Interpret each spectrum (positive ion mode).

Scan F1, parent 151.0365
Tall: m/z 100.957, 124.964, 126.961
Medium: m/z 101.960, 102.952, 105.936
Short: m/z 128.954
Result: Reads as inorganic or metal-containing ion. Estimated probability 0.80. Eluted at 699 s.

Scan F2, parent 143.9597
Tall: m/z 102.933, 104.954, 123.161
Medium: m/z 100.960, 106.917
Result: Reads as inorganic or metal-containing ion. Estimated probability 0.65. Eluted at 703 s.

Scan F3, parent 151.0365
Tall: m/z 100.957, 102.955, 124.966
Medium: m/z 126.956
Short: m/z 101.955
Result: Reads as inorganic or metal-containing ion. Estimated probability 0.80. Eluted at 685 s.

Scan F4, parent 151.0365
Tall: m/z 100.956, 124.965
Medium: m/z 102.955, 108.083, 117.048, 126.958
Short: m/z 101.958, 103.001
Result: Reads as inorganic or metal-containing ion. Estimated probability 0.80. Eluted at 574 s.

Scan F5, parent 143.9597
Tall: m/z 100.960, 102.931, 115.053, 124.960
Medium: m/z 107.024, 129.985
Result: Reads as inorganic or metal-containing ion. Estimated probability 0.65. Eluted at 669 s.

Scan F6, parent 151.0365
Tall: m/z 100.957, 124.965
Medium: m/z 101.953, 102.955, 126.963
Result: Reads as inorganic or metal-containing ion. Estimated probability 0.80. Eluted at 610 s.

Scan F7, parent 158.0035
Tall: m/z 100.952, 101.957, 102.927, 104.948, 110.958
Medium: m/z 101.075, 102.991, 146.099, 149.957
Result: Reads as inorganic or metal-containing ion. Estimated probability 0.65. Eluted at 523 s.

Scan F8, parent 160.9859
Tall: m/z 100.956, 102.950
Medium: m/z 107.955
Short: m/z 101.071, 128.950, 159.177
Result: Reads as inorganic or metal-containing ion. Estimated probability 0.65. Eluted at 596 s.

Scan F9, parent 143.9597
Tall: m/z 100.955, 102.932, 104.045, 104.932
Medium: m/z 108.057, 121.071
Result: Reads as inorganic or metal-containing ion. Estimated probability 0.80. Eluted at 679 s.

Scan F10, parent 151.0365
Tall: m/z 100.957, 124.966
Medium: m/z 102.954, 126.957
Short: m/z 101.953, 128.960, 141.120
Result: Reads as inorganic or metal-containing ion. Estimated probability 0.80. Eluted at 547 s.

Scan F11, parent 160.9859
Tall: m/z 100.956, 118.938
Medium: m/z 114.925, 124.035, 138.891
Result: Reads as inorganic or metal-containing ion. Estimated probability 0.65. Eluted at 537 s.

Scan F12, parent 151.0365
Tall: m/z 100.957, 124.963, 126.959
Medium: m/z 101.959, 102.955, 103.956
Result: Reads as inorganic or metal-containing ion. Estimated probability 0.80. Eluted at 628 s.

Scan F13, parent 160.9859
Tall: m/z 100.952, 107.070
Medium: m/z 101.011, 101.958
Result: Reads as inorganic or metal-containing ion. Estimated probability 0.65. Eluted at 557 s.

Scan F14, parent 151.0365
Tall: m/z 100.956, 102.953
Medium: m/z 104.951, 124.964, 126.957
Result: Reads as inorganic or metal-containing ion. Estimated probability 0.80. Eluted at 561 s.

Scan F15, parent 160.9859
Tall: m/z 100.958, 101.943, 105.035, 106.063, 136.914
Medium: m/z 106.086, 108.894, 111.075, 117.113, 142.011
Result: Unknown. Eluted at 602 s.

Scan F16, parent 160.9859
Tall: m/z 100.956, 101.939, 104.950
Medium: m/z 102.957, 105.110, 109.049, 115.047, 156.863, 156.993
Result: Reads as inorganic or metal-containing ion. Estimated probability 0.65. Eluted at 626 s.

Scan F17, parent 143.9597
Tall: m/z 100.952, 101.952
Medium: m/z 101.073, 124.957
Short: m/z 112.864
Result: Reads as inorganic or metal-containing ion. Estimated probability 0.65. Eluted at 618 s.

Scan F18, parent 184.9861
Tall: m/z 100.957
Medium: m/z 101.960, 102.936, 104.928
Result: Reads as inorganic or metal-containing ion. Estimated probability 0.80. Eluted at 692 s.

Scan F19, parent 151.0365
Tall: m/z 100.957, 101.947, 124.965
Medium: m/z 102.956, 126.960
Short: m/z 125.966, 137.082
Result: Reads as inorganic or metal-containing ion. Estimated probability 0.80. Eluted at 585 s.

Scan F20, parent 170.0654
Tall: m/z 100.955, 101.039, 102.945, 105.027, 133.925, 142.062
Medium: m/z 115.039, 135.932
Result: Unassigned. Eluted at 626 s.

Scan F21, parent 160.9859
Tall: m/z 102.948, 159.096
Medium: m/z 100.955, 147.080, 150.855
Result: Reads as inorganic or metal-containing ion. Estimated probability 0.65. Eluted at 656 s.

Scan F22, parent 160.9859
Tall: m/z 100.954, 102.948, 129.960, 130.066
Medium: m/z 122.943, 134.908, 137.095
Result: Reads as inorganic or metal-containing ion. Estimated probability 0.80. Eluted at 527 s.

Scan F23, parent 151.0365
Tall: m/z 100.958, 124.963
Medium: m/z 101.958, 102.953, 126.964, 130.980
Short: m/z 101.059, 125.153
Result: Reads as inorganic or metal-containing ion. Estimated probability 0.80. Eluted at 672 s.

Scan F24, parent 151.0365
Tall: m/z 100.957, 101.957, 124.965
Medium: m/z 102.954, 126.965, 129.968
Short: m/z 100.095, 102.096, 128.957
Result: Reads as inorganic or metal-containing ion. Estimated probability 0.80. Eluted at 622 s.

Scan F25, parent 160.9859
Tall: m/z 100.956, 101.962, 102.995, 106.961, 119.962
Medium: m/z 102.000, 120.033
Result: Reads as inorganic or metal-containing ion. Estimated probability 0.65. Eluted at 653 s.

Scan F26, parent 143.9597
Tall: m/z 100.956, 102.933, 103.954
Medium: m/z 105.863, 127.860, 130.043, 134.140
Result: Reads as inorganic or metal-containing ion. Estimated probability 0.65. Eluted at 594 s.

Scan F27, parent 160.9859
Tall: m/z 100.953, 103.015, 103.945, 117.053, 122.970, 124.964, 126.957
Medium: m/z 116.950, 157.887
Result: Reads as inorganic or metal-containing ion. Estimated probability 0.65. Eluted at 681 s.

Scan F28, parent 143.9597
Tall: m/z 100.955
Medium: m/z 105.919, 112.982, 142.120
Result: Reads as inorganic or metal-containing ion. Estimated probability 0.65. Eluted at 600 s.

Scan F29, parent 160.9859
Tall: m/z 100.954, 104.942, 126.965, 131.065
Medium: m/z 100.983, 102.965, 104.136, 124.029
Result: Reads as inorganic or metal-containing ion. Estimated probability 0.65. Eluted at 568 s.

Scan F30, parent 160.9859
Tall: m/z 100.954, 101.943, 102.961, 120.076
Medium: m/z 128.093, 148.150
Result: Reads as inorganic or metal-containing ion. Estimated probability 0.65. Eluted at 667 s.

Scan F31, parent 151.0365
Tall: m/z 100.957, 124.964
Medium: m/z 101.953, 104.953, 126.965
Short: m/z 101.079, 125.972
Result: Reads as inorganic or metal-containing ion. Estimated probability 0.80. Eluted at 690 s.

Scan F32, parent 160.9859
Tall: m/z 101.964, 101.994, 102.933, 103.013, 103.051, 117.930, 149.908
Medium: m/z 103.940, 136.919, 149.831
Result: Reads as inorganic or metal-containing ion. Estimated probability 0.65. Eluted at 572 s.

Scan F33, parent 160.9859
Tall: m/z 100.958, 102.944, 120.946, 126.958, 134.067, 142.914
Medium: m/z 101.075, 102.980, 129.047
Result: Reads as inorganic or metal-containing ion. Estimated probability 0.65. Eluted at 551 s.

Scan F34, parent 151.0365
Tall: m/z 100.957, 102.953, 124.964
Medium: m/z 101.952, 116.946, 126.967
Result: Reads as inorganic or metal-containing ion. Estimated probability 0.80. Eluted at 553 s.

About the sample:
Mass spectrometer: 6530 QTOF/MS
Run type: blank
Project: sildenafil citrate in vitro metabolism data at human, rat, mouse, monkey, dog microsome
Keywords: sildenafil, liver microsome, metabolite, metabolism
MassIVE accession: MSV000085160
